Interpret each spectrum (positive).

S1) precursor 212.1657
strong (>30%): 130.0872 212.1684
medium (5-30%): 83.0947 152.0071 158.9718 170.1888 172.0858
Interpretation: Candidate ion formulas, none certain: C12H22NO2+, score 0.18. Elutes at 14.0 min.

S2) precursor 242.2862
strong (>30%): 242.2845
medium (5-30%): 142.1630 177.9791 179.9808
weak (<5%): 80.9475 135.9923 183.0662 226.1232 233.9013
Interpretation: Tentative composition C16H36N+. This scan alone may not settle the call. Elutes at 14.1 min.

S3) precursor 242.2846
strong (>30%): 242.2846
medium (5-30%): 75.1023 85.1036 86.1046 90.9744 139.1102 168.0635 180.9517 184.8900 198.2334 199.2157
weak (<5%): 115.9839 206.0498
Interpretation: Tentative composition C16H36N+. This scan alone may not settle the call. Elutes at 13.6 min.

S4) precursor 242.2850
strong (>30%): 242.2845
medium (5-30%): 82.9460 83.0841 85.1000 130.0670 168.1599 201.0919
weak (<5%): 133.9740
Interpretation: Tentative composition C16H36N+. Elutes at 13.0 min.

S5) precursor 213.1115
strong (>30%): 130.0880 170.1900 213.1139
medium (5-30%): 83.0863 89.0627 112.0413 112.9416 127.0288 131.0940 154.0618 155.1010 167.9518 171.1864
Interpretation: Not annotated. Elutes at 14.5 min.

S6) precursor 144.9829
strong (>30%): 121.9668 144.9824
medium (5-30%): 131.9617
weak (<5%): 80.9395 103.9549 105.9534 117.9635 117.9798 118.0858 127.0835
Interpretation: Reads as inorganic or metal-containing ion. This scan alone may not settle the call. Elutes at 13.0 min.

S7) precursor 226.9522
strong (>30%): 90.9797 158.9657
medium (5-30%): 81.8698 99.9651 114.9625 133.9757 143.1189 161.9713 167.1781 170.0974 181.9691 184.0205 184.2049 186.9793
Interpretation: Reads as inorganic or metal-containing ion. This scan alone may not settle the call. Elutes at 13.4 min.

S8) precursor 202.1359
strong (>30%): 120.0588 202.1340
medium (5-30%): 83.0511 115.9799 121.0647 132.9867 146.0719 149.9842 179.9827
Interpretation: Tentative composition C11H21ClN+. This scan alone may not settle the call. Elutes at 13.1 min.

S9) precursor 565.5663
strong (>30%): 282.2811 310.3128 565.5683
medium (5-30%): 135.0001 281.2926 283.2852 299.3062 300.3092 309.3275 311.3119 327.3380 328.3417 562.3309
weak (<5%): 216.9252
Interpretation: The ion is C36H73N2O2+. This scan alone may not settle the call. Elutes at 14.3 min.

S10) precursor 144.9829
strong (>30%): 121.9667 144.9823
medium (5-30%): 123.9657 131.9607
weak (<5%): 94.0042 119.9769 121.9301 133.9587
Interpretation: Reads as inorganic or metal-containing ion. Elutes at 13.6 min.

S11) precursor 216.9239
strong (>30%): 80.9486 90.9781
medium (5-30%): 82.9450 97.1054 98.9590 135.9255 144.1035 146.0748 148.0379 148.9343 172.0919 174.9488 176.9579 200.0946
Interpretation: Probably not a sample metabolite as such: salt cluster ion, C2H2O4ClNa4+. Elutes at 13.5 min.

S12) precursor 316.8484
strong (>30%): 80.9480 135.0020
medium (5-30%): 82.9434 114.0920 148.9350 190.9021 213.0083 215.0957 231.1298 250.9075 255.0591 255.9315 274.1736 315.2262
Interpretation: Reads as inorganic or metal-containing ion. This scan alone may not settle the call. Elutes at 13.8 min.

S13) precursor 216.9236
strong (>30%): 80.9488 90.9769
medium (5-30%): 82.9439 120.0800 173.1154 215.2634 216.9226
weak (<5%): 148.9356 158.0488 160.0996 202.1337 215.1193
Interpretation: Probably not a sample metabolite as such: salt cluster ion, C2H2O4ClNa4+. Elutes at 14.1 min.

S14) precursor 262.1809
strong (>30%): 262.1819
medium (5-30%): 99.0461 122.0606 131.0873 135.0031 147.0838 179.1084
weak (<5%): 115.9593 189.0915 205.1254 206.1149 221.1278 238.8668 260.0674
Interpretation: Tentative composition C16H24NO2+. Elutes at 14.2 min.

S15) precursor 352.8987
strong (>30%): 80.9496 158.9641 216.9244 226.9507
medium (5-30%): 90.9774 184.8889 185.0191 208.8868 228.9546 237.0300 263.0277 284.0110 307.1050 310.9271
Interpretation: Reads as inorganic or metal-containing ion. This scan alone may not settle the call. Elutes at 14.1 min.

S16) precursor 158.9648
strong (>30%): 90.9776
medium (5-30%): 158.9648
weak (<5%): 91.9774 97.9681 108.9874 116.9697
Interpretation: Probably not a sample metabolite as such: salt cluster ion, C2H2O4Na3+. Elutes at 13.9 min.

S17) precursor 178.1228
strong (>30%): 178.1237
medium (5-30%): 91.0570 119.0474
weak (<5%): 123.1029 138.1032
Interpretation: The ion is C11H16NO+. This scan alone may not settle the call. Elutes at 13.8 min.

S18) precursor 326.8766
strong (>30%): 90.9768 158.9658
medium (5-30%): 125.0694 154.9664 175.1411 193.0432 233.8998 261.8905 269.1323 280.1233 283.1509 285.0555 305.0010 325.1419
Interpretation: Reads as inorganic or metal-containing ion. This scan alone may not settle the call. Elutes at 13.3 min.

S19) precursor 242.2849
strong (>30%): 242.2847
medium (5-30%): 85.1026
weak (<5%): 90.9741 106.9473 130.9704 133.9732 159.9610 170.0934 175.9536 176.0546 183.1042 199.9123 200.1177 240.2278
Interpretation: Tentative composition C16H36N+. Elutes at 14.5 min.

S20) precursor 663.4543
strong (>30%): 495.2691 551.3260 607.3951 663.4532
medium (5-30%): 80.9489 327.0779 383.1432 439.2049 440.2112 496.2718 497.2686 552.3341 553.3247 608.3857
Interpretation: The ion is C42H64O4P+. Elutes at 13.4 min.

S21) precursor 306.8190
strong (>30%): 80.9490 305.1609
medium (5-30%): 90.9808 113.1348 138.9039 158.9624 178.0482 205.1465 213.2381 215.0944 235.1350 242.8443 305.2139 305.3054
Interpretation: Reads as inorganic or metal-containing ion. This scan alone may not settle the call. Elutes at 13.5 min.

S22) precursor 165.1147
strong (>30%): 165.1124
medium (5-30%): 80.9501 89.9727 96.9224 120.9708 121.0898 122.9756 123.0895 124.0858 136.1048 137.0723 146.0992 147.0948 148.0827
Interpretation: Tentative composition C8H13N4+. This scan alone may not settle the call. Elutes at 13.8 min.

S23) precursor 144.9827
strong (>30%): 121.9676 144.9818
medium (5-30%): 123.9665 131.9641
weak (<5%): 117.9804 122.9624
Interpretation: Reads as inorganic or metal-containing ion. Elutes at 14.2 min.

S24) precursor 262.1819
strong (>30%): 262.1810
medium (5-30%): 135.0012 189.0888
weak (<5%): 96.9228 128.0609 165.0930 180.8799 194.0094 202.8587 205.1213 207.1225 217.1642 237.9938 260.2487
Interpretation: Tentative composition C16H24NO2+. This scan alone may not settle the call. Elutes at 13.6 min.

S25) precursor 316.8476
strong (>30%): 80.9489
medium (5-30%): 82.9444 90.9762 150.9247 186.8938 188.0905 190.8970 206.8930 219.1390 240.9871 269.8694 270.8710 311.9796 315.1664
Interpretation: Reads as inorganic or metal-containing ion. This scan alone may not settle the call. Elutes at 14.4 min.

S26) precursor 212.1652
strong (>30%): 130.0860 [C6H12NO2+] 212.1679
medium (5-30%): 149.9374 169.0946 170.1909
weak (<5%): 89.0587 131.9317 173.1131
Interpretation: Likely formula C12H21NO2 ([M+H]+, ion C12H22NO2+). This scan alone may not settle the call. Elutes at 13.4 min.
Chance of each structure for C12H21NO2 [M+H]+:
1-(cyclohexylamino)cyclopentane-1-carboxylic acid, O=C(O)C1(NC2CCCCC2)CCCC1 12%
cyclohexyl piperidine-2-carboxylate, O=C(OC1CCCCC1)C1CCCCN1 3%
cyclohexyl piperidine-1-carboxylate, O=C(OC1CCCCC1)N1CCCCC1 3%
other 82%

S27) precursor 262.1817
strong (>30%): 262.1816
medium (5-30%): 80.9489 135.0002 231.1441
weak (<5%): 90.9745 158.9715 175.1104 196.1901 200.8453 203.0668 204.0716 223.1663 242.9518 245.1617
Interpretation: Tentative composition C16H24NO2+. This scan alone may not settle the call. Elutes at 13.0 min.

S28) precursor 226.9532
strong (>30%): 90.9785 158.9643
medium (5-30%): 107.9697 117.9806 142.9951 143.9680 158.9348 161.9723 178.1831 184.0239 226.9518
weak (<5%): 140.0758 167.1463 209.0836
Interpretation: Reads as inorganic or metal-containing ion. Elutes at 14.0 min.

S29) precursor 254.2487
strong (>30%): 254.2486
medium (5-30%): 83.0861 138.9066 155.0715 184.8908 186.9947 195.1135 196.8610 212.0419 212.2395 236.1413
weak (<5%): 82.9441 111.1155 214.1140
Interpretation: Tentative composition C16H32NO+. This scan alone may not settle the call. Elutes at 14.3 min.

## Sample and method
Organism: Mus musculus
MS platform: maXis
Title: CalTech murine model autism study
